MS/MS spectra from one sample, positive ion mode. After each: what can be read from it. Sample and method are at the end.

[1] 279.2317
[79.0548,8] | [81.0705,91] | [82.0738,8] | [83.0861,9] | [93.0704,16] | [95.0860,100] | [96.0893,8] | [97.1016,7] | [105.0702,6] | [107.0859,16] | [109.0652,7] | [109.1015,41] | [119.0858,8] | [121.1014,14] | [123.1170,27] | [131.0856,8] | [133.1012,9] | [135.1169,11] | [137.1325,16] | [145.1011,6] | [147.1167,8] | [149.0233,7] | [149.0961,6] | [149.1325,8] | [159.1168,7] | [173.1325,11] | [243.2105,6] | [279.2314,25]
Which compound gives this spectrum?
Probably FA 18:3, C18H30O2, as [M+H]+. Estimated probability 0.83. RT 5.2 min.
Fragment ions: m/z 279.2314 C18H31O2+ (precursor) | m/z 243.2105 C18H27+ loss of 2 H2O | m/z 149.1325 C11H17+ loss of C7H14O2 | m/z 149.0961 C10H13O+ loss of C8H18O | m/z 147.1167 C11H15+ loss of C7H16O2 | m/z 145.1011 C11H13+ loss of C7H18O2 | m/z 137.1325 C10H17+ loss of C8H14O2 | m/z 135.1169 C10H15+ loss of C8H16O2 | m/z 133.1012 C10H13+ loss of C8H18O2 | m/z 131.0856 C10H11+ loss of C8H20O2 | m/z 123.1170 C9H15+ loss of C9H16O2 | m/z 121.1014 C9H13+ loss of C9H18O2 | m/z 119.0858 C9H11+ loss of C9H20O2 | m/z 109.1015 C8H13+ loss of C10H18O2 | m/z 109.0652 C7H9O+ loss of C11H22O | m/z 107.0859 C8H11+ loss of C10H20O2 | m/z 105.0702 C8H9+ loss of C10H22O2 | m/z 97.1016 C7H13+ loss of C11H18O2 | m/z 95.0860 C7H11+ loss of C11H20O2 | m/z 93.0704 C7H9+ loss of C11H22O2 | m/z 83.0861 C6H11+ loss of C12H20O2 | m/z 81.0705 C6H9+ loss of C12H22O2 | m/z 79.0548 C6H7+

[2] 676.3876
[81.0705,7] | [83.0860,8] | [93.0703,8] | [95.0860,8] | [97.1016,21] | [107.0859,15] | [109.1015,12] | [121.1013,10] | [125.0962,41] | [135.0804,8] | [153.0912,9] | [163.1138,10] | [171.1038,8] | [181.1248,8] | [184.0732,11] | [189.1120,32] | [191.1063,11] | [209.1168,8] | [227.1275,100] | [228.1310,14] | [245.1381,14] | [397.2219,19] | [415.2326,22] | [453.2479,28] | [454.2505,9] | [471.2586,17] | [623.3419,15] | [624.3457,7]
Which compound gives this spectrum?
Low-mass fragments fit 125.0962 C8H13O+, 121.1013 C9H13+, 109.1015 C8H13+, 107.0859 C8H11+, 97.1016 C7H13+, 95.0860 C7H11+, 93.0703 C7H9+, 83.0860 C6H11+, 81.0705 C6H9+. Formula: undetermined. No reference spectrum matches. RT 4.9 min.

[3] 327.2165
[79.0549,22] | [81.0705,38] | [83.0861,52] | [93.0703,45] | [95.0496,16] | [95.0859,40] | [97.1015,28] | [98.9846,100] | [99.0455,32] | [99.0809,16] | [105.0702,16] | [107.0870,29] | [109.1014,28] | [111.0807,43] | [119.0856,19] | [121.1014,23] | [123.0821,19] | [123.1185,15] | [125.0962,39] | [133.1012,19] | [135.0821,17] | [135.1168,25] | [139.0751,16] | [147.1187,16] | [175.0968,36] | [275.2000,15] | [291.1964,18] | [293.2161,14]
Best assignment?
The ion is C18H31O5+. Another ion of the same compound would help confirm this. Estimated probability 0.98. RT 4.8 min.
Fragment ions: m/z 291.1964 C18H27O3+ loss of 2 H2O | m/z 175.0968 C8H15O4+ loss of C10H16O | m/z 139.0751 C8H11O2+ loss of C10H20O3 | m/z 135.1168 C10H15+ loss of C8H16O5 | m/z 133.1012 C10H13+ loss of C8H18O5 | m/z 125.0962 C8H13O+ | m/z 121.1014 C9H13+ | m/z 119.0856 C9H11+ | m/z 111.0807 C7H11O+ | m/z 109.1014 C8H13+ | m/z 105.0702 C8H9+ | m/z 99.0809 C6H11O+ | m/z 97.1015 C7H13+ | m/z 95.0859 C7H11+ | m/z 95.0496 C6H7O+ | m/z 93.0703 C7H9+ | m/z 83.0861 C6H11+ | m/z 81.0705 C6H9+ | m/z 79.0549 C6H7+

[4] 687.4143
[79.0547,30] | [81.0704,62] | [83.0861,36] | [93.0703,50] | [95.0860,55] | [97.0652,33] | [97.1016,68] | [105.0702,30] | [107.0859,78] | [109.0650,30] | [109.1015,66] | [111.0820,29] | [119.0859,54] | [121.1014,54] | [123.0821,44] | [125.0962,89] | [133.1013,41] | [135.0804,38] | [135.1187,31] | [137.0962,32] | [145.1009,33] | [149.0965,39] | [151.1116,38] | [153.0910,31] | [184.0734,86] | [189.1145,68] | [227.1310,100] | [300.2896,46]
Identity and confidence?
Low-mass fragments fit 149.0965 C10H13O+, 145.1009 C11H13+, 137.0962 C9H13O+, 133.1013 C10H13+, 125.0962 C8H13O+, 121.1014 C9H13+, 119.0859 C9H11+, 109.1015 C8H13+, 109.0650 C7H9O+, 107.0859 C8H11+, 105.0702 C8H9+, 97.1016 C7H13+, 97.0652 C6H9O+, 95.0860 C7H11+, 93.0703 C7H9+, 83.0861 C6H11+, 81.0704 C6H9+, 79.0547 C6H7+. Formula: undetermined. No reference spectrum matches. RT 5.0 min.

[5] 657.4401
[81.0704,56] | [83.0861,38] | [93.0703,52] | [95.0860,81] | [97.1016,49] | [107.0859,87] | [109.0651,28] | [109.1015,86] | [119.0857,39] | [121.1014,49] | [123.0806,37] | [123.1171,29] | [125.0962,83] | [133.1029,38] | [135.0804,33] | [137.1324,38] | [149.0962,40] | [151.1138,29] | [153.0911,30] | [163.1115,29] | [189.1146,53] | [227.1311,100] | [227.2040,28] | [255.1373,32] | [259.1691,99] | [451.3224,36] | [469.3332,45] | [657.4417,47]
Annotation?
Low-mass fragments fit 149.0962 C10H13O+, 137.1324 C10H17+, 125.0962 C8H13O+, 123.1171 C9H15+, 123.0806 C8H11O+, 121.1014 C9H13+, 119.0857 C9H11+, 109.1015 C8H13+, 109.0651 C7H9O+, 107.0859 C8H11+, 97.1016 C7H13+, 95.0860 C7H11+, 93.0703 C7H9+, 83.0861 C6H11+, 81.0704 C6H9+. Formula: undetermined. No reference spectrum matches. RT 5.2 min.

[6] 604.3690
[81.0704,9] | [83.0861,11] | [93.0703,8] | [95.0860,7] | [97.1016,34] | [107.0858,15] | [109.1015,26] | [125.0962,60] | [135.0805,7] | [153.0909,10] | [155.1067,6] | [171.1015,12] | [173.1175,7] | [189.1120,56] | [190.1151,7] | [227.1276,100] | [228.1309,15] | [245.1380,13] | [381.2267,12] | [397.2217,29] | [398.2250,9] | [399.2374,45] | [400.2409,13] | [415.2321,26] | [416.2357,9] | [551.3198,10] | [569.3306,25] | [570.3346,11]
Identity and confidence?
Tentative composition C30H54NO11+. RT 5.1 min.
Fragment ions: m/z 569.3306 C30H49O10+ loss of H2O + NH3 | m/z 551.3198 C30H47O9+ loss of 2 H2O + NH3 | m/z 415.2321 C21H35O8+ loss of C9H19NO3 | m/z 399.2374 C21H35O7+ | m/z 397.2217 C21H33O7+ | m/z 381.2267 C21H33O6+ | m/z 245.1380 C12H21O5+ | m/z 227.1276 C12H19O4+ | m/z 189.1120 C9H17O4+ | m/z 173.1175 C9H17O3+ | m/z 171.1015 C9H15O3+ | m/z 155.1067 C9H15O2+ | m/z 153.0909 C9H13O2+ | m/z 135.0805 C9H11O+ | m/z 125.0962 C8H13O+ | m/z 109.1015 C8H13+ | m/z 107.0858 C8H11+ | m/z 97.1016 C7H13+ | m/z 95.0860 C7H11+ | m/z 93.0703 C7H9+ | m/z 83.0861 C6H11+ | m/z 81.0704 C6H9+

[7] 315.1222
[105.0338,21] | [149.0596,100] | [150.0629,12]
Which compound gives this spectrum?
[M+H]+ of C18H18O5; best candidate, uncertain: Diethylene glycol dibenzoate, O=C(OCCOCCOC(=O)c1ccccc1)c1ccccc1. Estimated probability 0.52. RT 5.1 min.
Fragment ions: m/z 149.0596 C9H9O2+ loss of C9H10O3 | m/z 105.0338 C7H5O+
Candidates for C18H18O5 [M+H]+, with the chance of each: Diethylene glycol dibenzoate, O=C(OCCOCCOC(=O)c1ccccc1)c1ccccc1, p=0.52 | not listed, p=0.48

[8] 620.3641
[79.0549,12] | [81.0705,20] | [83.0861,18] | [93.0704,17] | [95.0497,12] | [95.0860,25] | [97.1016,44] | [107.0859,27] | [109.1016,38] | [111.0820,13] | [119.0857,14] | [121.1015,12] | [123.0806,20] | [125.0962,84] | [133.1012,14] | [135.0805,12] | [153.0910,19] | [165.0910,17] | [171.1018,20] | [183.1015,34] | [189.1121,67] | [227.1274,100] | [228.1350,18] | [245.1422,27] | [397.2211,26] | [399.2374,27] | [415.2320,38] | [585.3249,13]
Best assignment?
Tentative composition C30H54NO12+. Estimated probability 0.88. RT 5.0 min.
Fragment ions: m/z 585.3249 C30H49O11+ loss of H2O + NH3 | m/z 415.2320 C21H35O8+ | m/z 399.2374 C21H35O7+ | m/z 397.2211 C21H33O7+ | m/z 245.1422 C15H19NO2+• | m/z 227.1274 C12H19O4+ | m/z 189.1121 C9H17O4+ | m/z 183.1015 C10H15O3+ | m/z 171.1018 C9H15O3+ | m/z 165.0910 C10H13O2+ | m/z 153.0910 C9H13O2+ | m/z 135.0805 C9H11O+ | m/z 133.1012 C10H13+ | m/z 125.0962 C8H13O+ | m/z 123.0806 C8H11O+ | m/z 121.1015 C9H13+ | m/z 119.0857 C9H11+ | m/z 109.1016 C8H13+ | m/z 107.0859 C8H11+ | m/z 97.1016 C7H13+ | m/z 95.0860 C7H11+ | m/z 95.0497 C6H7O+ | m/z 93.0704 C7H9+ | m/z 83.0861 C6H11+ | m/z 81.0705 C6H9+ | m/z 79.0549 C6H7+

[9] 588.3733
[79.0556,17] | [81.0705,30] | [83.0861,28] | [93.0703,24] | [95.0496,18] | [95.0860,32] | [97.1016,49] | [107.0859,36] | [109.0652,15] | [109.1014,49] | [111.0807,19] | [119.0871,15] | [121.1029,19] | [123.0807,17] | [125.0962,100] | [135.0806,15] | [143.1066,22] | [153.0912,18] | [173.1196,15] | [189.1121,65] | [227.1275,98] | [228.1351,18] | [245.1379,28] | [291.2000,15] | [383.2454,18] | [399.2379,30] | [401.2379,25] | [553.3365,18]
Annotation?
Likely formula C30H50O10 ([M+NH4]+, ion C30H54NO10+). This scan alone may not settle the call. Estimated probability 0.73. RT 5.1 min.
Fragment ions: m/z 553.3365 C30H49O9+ loss of H2O + NH3 | m/z 401.2379 C17H37O10+ loss of C13H17N | m/z 399.2379 C21H35O7+ loss of C9H19NO3 | m/z 245.1379 C12H21O5+ | m/z 227.1275 C12H19O4+ | m/z 189.1121 C9H17O4+ | m/z 173.1196 C12H15N+• | m/z 153.0912 C9H13O2+ | m/z 143.1066 C8H15O2+ | m/z 135.0806 C9H11O+ | m/z 125.0962 C8H13O+ | m/z 123.0807 C8H11O+ | m/z 111.0807 C7H11O+ | m/z 109.1014 C8H13+ | m/z 109.0652 C7H9O+ | m/z 107.0859 C8H11+ | m/z 97.1016 C7H13+ | m/z 95.0860 C7H11+ | m/z 95.0496 C6H7O+ | m/z 93.0703 C7H9+ | m/z 83.0861 C6H11+ | m/z 81.0705 C6H9+

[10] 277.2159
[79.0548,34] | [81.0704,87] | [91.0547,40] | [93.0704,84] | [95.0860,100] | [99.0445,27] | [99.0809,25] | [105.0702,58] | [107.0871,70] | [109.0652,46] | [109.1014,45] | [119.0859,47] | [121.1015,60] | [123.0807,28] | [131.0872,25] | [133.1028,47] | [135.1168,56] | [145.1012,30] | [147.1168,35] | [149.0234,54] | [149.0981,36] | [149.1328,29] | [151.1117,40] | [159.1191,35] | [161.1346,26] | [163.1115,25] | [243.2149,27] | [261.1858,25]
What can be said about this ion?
Tentative formulas, best first: C18H29O2+ (76% of fragment height). Under C18H29O2+: assigned ions: 261.1858 C17H25O2+, 163.1115 C11H15O+, 151.1117 C10H15O+, 149.1328 C11H17+, 147.1168 C11H15+, 145.1012 C11H13+, 135.1168 C10H15+, 123.0807 C8H11O+, 121.1015 C9H13+, 119.0859 C9H11+, 109.1014 C8H13+, 109.0652 C7H9O+, 105.0702 C8H9+, 99.0809 C6H11O+, 99.0445 C5H7O2+, 95.0860 C7H11+, 93.0704 C7H9+, 91.0547 C7H7+, 81.0704 C6H9+, 79.0548 C6H7+. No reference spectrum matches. RT 5.0 min.

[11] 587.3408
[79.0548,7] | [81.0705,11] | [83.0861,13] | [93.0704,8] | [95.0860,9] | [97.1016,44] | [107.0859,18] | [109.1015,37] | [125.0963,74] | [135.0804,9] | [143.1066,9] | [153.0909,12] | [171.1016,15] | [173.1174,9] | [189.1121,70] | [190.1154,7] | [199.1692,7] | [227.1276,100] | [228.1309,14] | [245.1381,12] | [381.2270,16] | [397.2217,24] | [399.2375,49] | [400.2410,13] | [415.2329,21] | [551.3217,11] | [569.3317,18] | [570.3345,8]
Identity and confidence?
Tentative composition C30H51O11+. RT 5.1 min.
Fragment ions: m/z 569.3317 C30H49O10+ loss of H2O | m/z 551.3217 C30H47O9+ loss of 2 H2O | m/z 415.2329 C21H35O8+ loss of C9H16O3 | m/z 399.2375 C21H35O7+ loss of C9H16O4 | m/z 397.2217 C21H33O7+ loss of C9H18O4 | m/z 381.2270 C21H33O6+ | m/z 245.1381 C12H21O5+ | m/z 227.1276 C12H19O4+ | m/z 199.1692 C12H23O2+ | m/z 189.1121 C9H17O4+ | m/z 173.1174 C9H17O3+ | m/z 171.1016 C9H15O3+ | m/z 153.0909 C9H13O2+ | m/z 143.1066 C8H15O2+ | m/z 135.0804 C9H11O+ | m/z 125.0963 C8H13O+ | m/z 109.1015 C8H13+ | m/z 107.0859 C8H11+ | m/z 97.1016 C7H13+ | m/z 95.0860 C7H11+ | m/z 93.0704 C7H9+ | m/z 83.0861 C6H11+ | m/z 81.0705 C6H9+ | m/z 79.0548 C6H7+

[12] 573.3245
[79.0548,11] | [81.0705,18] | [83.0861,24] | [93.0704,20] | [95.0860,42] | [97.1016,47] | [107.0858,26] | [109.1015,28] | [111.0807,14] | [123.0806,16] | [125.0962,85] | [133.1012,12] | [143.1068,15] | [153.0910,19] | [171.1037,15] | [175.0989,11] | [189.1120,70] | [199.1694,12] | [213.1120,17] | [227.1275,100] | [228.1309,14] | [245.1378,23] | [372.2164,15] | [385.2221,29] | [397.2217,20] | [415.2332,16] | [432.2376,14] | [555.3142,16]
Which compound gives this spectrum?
Tentative composition C25H45N6O9+. The call may need more than this one scan. Estimated probability 0.51. RT 4.9 min.
Fragment ions: m/z 555.3142 C25H43N6O8+ loss of H2O | m/z 385.2221 C20H33O7+ loss of C5H12N6O2 | m/z 372.2164 C22H30NO4+ | m/z 245.1378 C12H21O5+ | m/z 227.1275 C12H19O4+ | m/z 213.1120 C11H17O4+ | m/z 199.1694 C12H23O2+ | m/z 189.1120 C9H17O4+ | m/z 175.0989 C9H11N4+ | m/z 171.1037 C12H13N+• | m/z 153.0910 C9H13O2+ | m/z 143.1068 C8H15O2+ | m/z 133.1012 C10H13+ | m/z 125.0962 C8H13O+ | m/z 123.0806 C8H11O+ | m/z 111.0807 C7H11O+ | m/z 109.1015 C8H13+ | m/z 107.0858 C8H11+ | m/z 97.1016 C7H13+ | m/z 95.0860 C7H11+ | m/z 93.0704 C7H9+ | m/z 83.0861 C6H11+ | m/z 81.0705 C6H9+ | m/z 79.0548 C6H7+

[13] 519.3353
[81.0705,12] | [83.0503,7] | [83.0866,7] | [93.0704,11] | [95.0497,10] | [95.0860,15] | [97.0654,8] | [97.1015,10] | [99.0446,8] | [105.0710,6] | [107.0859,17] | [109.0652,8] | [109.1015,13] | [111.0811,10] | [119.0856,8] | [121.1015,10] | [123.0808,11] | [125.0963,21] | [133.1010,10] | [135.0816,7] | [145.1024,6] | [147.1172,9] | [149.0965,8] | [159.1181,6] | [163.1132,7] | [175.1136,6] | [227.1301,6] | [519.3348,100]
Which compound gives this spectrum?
Low-mass fragments fit 149.0965 C10H13O+, 147.1172 C11H15+, 133.1010 C10H13+, 125.0963 C8H13O+, 123.0808 C8H11O+, 121.1015 C9H13+, 119.0856 C9H11+, 111.0811 C7H11O+, 109.1015 C8H13+, 109.0652 C7H9O+, 107.0859 C8H11+, 99.0446 C5H7O2+, 97.1015 C7H13+, 97.0654 C6H9O+, 95.0860 C7H11+, 95.0497 C6H7O+, 93.0704 C7H9+, 81.0705 C6H9+. Formula: undetermined. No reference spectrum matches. RT 4.8 min.

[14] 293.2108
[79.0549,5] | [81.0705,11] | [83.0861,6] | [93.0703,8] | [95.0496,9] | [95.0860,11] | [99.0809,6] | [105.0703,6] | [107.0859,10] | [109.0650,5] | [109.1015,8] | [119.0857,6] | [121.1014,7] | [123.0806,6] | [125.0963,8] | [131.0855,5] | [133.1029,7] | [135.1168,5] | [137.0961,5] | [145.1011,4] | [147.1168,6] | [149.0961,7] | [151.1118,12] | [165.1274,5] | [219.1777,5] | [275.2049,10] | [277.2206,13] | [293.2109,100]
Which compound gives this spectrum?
The ion is C18H29O3+. Class: Fatty Acyls. Estimated probability 1.00. RT 5.2 min.
Fragment ions: m/z 293.2109 C18H29O3+ (precursor) | m/z 165.1274 C11H17O+ loss of C7H12O2 | m/z 151.1118 C10H15O+ loss of C8H14O2 | m/z 149.0961 C10H13O+ loss of C8H16O2 | m/z 147.1168 C11H15+ loss of C7H14O3 | m/z 145.1011 C11H13+ loss of C7H16O3 | m/z 137.0961 C9H13O+ loss of C9H16O2 | m/z 135.1168 C10H15+ loss of C8H14O3 | m/z 131.0855 C10H11+ loss of C8H18O3 | m/z 125.0963 C8H13O+ loss of C10H16O2 | m/z 123.0806 C8H11O+ loss of C10H18O2 | m/z 121.1014 C9H13+ loss of C9H16O3 | m/z 119.0857 C9H11+ loss of C9H18O3 | m/z 109.1015 C8H13+ loss of C10H16O3 | m/z 109.0650 C7H9O+ loss of C11H20O2 | m/z 107.0859 C8H11+ loss of C10H18O3 | m/z 105.0703 C8H9+ loss of C10H20O3 | m/z 99.0809 C6H11O+ loss of C12H18O2 | m/z 95.0860 C7H11+ loss of C11H18O3 | m/z 95.0496 C6H7O+ loss of C12H22O2 | m/z 93.0703 C7H9+ | m/z 83.0861 C6H11+ | m/z 81.0705 C6H9+ | m/z 79.0549 C6H7+

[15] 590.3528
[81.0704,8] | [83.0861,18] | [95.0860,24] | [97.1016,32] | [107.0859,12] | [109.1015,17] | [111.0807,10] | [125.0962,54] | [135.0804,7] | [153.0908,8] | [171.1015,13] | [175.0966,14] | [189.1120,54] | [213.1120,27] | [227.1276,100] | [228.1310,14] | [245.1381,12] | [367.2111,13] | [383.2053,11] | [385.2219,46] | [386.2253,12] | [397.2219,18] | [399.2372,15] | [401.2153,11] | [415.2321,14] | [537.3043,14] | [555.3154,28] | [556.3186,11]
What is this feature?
Tentative composition C29H52NO11+. RT 5.0 min.
Fragment ions: m/z 555.3154 C29H47O10+ loss of H2O + NH3 | m/z 537.3043 C29H45O9+ loss of 2 H2O + NH3 | m/z 415.2321 C21H35O8+ loss of C8H17NO3 | m/z 399.2372 C21H35O7+ loss of C8H17NO4 | m/z 397.2219 C21H33O7+ loss of C8H19NO4 | m/z 385.2219 C20H33O7+ | m/z 383.2053 C20H31O7+ | m/z 367.2111 C20H31O6+ | m/z 245.1381 C12H21O5+ | m/z 227.1276 C12H19O4+ | m/z 213.1120 C11H17O4+ | m/z 189.1120 C9H17O4+ | m/z 175.0966 C8H15O4+ | m/z 171.1015 C9H15O3+ | m/z 153.0908 C9H13O2+ | m/z 135.0804 C9H11O+ | m/z 125.0962 C8H13O+ | m/z 111.0807 C7H11O+ | m/z 109.1015 C8H13+ | m/z 107.0859 C8H11+ | m/z 97.1016 C7H13+ | m/z 95.0860 C7H11+ | m/z 83.0861 C6H11+ | m/z 81.0704 C6H9+

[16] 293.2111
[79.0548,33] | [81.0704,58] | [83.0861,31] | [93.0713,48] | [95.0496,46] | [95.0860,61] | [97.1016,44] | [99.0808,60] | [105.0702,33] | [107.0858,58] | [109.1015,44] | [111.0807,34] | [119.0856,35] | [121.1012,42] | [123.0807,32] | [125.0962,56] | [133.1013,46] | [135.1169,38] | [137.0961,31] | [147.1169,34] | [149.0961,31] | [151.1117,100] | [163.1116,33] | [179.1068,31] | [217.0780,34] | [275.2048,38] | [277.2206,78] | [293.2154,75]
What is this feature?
Low-mass fragments fit 149.0961 C10H13O+, 147.1169 C11H15+, 135.1169 C10H15+, 133.1013 C10H13+, 125.0962 C8H13O+, 123.0807 C8H11O+, 121.1012 C9H13+, 119.0856 C9H11+, 111.0807 C7H11O+, 109.1015 C8H13+, 107.0858 C8H11+, 105.0702 C8H9+, 99.0808 C6H11O+, 97.1016 C7H13+, 95.0860 C7H11+, 95.0496 C6H7O+, 83.0861 C6H11+, 81.0704 C6H9+, 79.0548 C6H7+. Formula: undetermined. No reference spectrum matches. RT 4.7 min.

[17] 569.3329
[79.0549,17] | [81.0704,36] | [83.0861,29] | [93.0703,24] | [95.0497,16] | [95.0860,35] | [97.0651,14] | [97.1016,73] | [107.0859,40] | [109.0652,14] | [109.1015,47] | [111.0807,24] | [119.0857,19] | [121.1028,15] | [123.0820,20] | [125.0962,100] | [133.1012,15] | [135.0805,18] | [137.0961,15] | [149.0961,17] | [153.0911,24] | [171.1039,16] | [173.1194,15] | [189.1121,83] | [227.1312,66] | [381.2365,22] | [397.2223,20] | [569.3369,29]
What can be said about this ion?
Low-mass fragments fit 149.0961 C10H13O+, 135.0805 C9H11O+, 133.1012 C10H13+, 125.0962 C8H13O+, 119.0857 C9H11+, 111.0807 C7H11O+, 109.1015 C8H13+, 109.0652 C7H9O+, 107.0859 C8H11+, 97.1016 C7H13+, 97.0651 C6H9O+, 95.0860 C7H11+, 95.0497 C6H7O+, 93.0703 C7H9+, 83.0861 C6H11+, 81.0704 C6H9+, 79.0549 C6H7+. Tentative formulas, best first: C31H45N4O6+ (92% of fragment height). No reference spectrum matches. RT 5.0 min.

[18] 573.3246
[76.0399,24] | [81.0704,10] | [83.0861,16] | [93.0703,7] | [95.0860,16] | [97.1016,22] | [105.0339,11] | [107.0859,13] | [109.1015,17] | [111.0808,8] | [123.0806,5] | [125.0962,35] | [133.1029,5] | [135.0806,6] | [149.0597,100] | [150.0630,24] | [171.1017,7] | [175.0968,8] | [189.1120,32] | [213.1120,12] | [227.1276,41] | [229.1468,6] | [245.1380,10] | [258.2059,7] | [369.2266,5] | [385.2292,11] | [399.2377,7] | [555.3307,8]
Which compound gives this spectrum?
Tentative composition C25H45N6O9+. The call may need more than this one scan. Estimated probability 0.62. RT 5.0 min.
Fragment ions: m/z 385.2292 C14H33N4O8+ loss of C11H12N2O | m/z 258.2059 C14H28NO3+ | m/z 245.1380 C12H21O5+ | m/z 227.1276 C12H19O4+ | m/z 213.1120 C11H17O4+ | m/z 189.1120 C9H17O4+ | m/z 175.0968 C8H15O4+ | m/z 171.1017 C9H15O3+ | m/z 149.0597 C9H9O2+ | m/z 135.0806 C9H11O+ | m/z 125.0962 C8H13O+ | m/z 123.0806 C8H11O+ | m/z 111.0808 C7H11O+ | m/z 109.1015 C8H13+ | m/z 107.0859 C8H11+ | m/z 105.0339 C7H5O+ | m/z 97.1016 C7H13+ | m/z 95.0860 C7H11+ | m/z 93.0703 C7H9+ | m/z 83.0861 C6H11+ | m/z 81.0704 C6H9+ | m/z 76.0399 C2H6NO2+

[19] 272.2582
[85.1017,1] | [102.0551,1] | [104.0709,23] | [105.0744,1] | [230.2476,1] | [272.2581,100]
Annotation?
Tentatively 2-(Dodecyldimethylammonio)acetate, CCCCCCCCCCCC[N+](C)(C)CC(=O)[O-] or a related isomer (C16H33NO2, [M+H]+). Class: Carboxylic acids and derivatives. Estimated probability 0.57. RT 4.8 min.
Fragment ions: m/z 272.2581 C16H34NO2+ (precursor) | m/z 230.2476 C14H32NO+ loss of C2H2O | m/z 104.0709 C4H10NO2+ loss of C12H24 | m/z 85.1017 C6H13+ loss of C10H21NO2
Candidates for C16H33NO2 [M+H]+, with the chance of each: 2-(Dodecyldimethylammonio)acetate, CCCCCCCCCCCC[N+](C)(C)CC(=O)[O-], p=0.57 | not listed, p=0.43

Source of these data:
Sample origin: Homo sapiens
Mass spectrometer: Q Exactive
Preparation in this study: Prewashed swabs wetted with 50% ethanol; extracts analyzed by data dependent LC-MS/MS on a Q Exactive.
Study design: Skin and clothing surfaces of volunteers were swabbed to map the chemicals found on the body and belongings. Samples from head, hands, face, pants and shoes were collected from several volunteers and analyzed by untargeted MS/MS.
Run details: extract: 50% ethanol swab; material: skin and surface swab
Dataset: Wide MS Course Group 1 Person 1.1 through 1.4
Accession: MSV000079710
